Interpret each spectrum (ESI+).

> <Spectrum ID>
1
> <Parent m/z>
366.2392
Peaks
• (366.2376 : 1.00) = precursor
• (236.1279 : 0.66) = C13H18NO3+ loss of C6H14N2O
• (137.0598 : 0.26) = C8H9O2+
• (237.1288 : 0.06)
• (171.1488 : 0.05) = C9H19N2O+ loss of C10H13NO3
• (261.9085 : 0.04)
• (90.9467 : 0.04)
• (114.0902 : 0.04) = C6H12NO+
• (335.0181 : 0.04)
• (236.0746 : 0.03)
• (304.0046 : 0.03)
• (323.2416 : 0.03)
• (338.0583 : 0.03)
• (138.1807 : 0.03)
• (253.1502 : 0.03)
• (335.2552 : 0.03)
• (337.2052 : 0.03)
• (339.9250 : 0.03)
ID: Ion formula probably C19H32N3O4+. Confidence 0.55. tR 1.9 min.

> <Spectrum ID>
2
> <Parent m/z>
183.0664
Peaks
• (165.0559 : 1.00) = C9H9O3+ loss of H2O
• (137.0590 : 0.45) = C8H9O2+ loss of CH2O2
• (123.0429 : 0.32) = C7H7O2+ loss of C2H4O2
• (159.9706 : 0.21)
• (141.9585 : 0.19)
• (113.9605 : 0.17)
• (97.9686 : 0.14)
• (131.0351 : 0.10) = C5H7O4+ loss of C4H4
• (119.0495 : 0.09) = C8H7O+ loss of CH2O2 + H2O
• (139.0387 : 0.09) = C7H7O3+ loss of C2H4O
• (156.0522 : 0.09)
• (138.9646 : 0.08)
• (179.9653 : 0.08)
• (158.9966 : 0.07)
• (176.9826 : 0.07)
• (177.9789 : 0.07)
• (82.0745 : 0.06)
• (115.9765 : 0.06)
ID: C9H11O4+; most likely C9H10O4 as [M+H]+. No structure assigned. A better scan would help confirm this. Confidence 0.92. tR 1.1 min.
Ranked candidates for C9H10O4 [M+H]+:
- 3,5-Dihydroxyphenylpropionoic acid, O=C(O)CCc1cc(O)cc(O)c1 0.23
- Dihydrocaffeic acid, O=C(O)CCc1ccc(O)c(O)c1 0.17
- 4-Hydroxyphenyllactic acid, CC(O)(C(=O)O)c1ccc(O)cc1 0.06
- O=C(O)CCc1ccc(O)cc1O 0.04
- something else 0.50

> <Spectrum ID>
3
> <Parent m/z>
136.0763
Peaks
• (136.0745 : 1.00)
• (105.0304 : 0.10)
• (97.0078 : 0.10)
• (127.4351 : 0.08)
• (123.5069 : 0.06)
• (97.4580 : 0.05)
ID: Ion formula C8H10NO+; adduct and structure open. A better scan would help confirm this. tR 1.7 min.

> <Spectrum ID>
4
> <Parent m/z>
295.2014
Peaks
• (206.1179 : 1.00) = C12H16NO2+ loss of C4H11NO
• (295.1992 : 0.69) = precursor
• (136.0617 : 0.22)
• (207.1222 : 0.16)
• (273.2045 : 0.08)
• (249.0442 : 0.07)
• (100.0760 : 0.07) = C5H10NO+ loss of C11H17NO2
• (123.0472 : 0.06)
• (173.0884 : 0.06)
• (206.0861 : 0.06)
• (149.0622 : 0.05)
• (121.0659 : 0.04) = C8H9O+ loss of C8H18N2O2
• (255.0258 : 0.04)
• (166.0094 : 0.04)
• (186.9369 : 0.04)
• (272.0518 : 0.04)
• (209.7833 : 0.03)
• (257.2424 : 0.03)
ID: C16H27N2O3+; most likely C16H26N2O3 as [M+H]+. No structure assigned. A better scan would help confirm this. Confidence 0.81. tR 1.1 min.
Ranked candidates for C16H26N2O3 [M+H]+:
- O=C(CCc1ccc(O)cc1)NCCCNCCCCO (in silico) 0.16
- something else 0.84

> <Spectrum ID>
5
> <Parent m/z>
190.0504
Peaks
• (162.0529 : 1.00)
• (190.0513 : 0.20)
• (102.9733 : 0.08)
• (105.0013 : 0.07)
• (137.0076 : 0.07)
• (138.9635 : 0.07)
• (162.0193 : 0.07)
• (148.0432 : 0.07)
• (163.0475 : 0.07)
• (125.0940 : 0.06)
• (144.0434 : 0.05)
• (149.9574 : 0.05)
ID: Ion formula C10H8NO3+; adduct and structure open. A better scan would help confirm this. tR 1.5 min.

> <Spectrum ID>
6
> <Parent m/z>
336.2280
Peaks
• (336.2279 : 1.00) = precursor
• (206.1187 : 0.46) = C12H16NO2+ loss of C6H14N2O
• (207.1194 : 0.09)
• (107.0488 : 0.06) = C7H7O+
• (195.0352 : 0.05)
• (227.0237 : 0.05)
• (206.9650 : 0.04)
• (304.3256 : 0.04)
• (317.0251 : 0.04)
• (192.0251 : 0.03)
• (157.1010 : 0.03) = C12H13+ loss of C6H17N3O3
• (268.0458 : 0.03)
• (171.1566 : 0.03)
• (209.9784 : 0.03)
• (223.1536 : 0.03)
• (141.9561 : 0.03)
• (238.0483 : 0.03)
• (306.0027 : 0.03)
ID: C18H30N3O3+; most likely C18H29N3O3 as [M+H]+. No structure assigned. Class: Phenols. A better scan would help confirm this. Confidence 0.92. tR 1.4 min.
Ranked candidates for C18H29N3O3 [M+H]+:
- CC(=O)NCCCCNCCCNC(=O)CCc1ccc(O)cc1 (in silico) 0.20
- something else 0.80

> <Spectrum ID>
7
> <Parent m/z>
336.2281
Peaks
• (336.2291 : 1.00) = precursor
• (206.1174 : 0.56) = C12H16NO2+ loss of C6H14N2O
• (319.1999 : 0.19) = C18H27N2O3+ loss of NH3
• (278.0497 : 0.12)
• (158.0123 : 0.08)
• (314.2100 : 0.07)
• (198.1039 : 0.07)
• (305.9727 : 0.06)
• (178.0893 : 0.06)
• (291.9612 : 0.06)
• (164.0714 : 0.06) = C9H10NO2+ loss of C9H20N2O
• (276.9425 : 0.05)
• (313.9600 : 0.05)
• (107.0533 : 0.05)
• (176.0163 : 0.05)
• (188.0122 : 0.05)
• (232.9377 : 0.05)
• (320.2166 : 0.05)
ID: Ion formula probably C18H30N3O3+. Confidence 0.53. tR 2.0 min.

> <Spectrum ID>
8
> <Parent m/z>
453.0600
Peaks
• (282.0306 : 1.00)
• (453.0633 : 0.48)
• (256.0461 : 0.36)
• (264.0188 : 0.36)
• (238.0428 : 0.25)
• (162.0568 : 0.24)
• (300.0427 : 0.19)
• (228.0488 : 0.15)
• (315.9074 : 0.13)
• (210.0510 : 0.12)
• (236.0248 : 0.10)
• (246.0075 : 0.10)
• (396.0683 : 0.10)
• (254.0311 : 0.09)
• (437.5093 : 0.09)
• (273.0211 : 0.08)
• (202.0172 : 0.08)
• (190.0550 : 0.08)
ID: Candidate ion formulas, none certain: C18H17N2O10S+ (score 0.26, explains 84%). tR 1.5 min.

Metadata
Sample origin: Homo sapiens
Instrument: impact
Study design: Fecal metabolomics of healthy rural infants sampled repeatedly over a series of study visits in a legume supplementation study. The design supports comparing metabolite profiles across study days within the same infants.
Clinical group: healthy
Time: day 24
Method: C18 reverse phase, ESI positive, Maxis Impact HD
Material: feces
Extract: ethanol-water (9:1)
Study: Malawi Legume Study
Repository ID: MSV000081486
